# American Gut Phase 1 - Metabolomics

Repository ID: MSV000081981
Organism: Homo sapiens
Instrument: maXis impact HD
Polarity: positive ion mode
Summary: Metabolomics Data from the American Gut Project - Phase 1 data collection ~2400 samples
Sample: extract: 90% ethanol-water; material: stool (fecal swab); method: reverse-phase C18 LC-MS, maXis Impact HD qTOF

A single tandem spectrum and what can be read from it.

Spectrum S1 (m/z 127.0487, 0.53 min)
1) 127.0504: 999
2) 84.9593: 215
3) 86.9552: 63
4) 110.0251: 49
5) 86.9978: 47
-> Likely inorganic or metal-containing ion. Estimated probability 0.80.
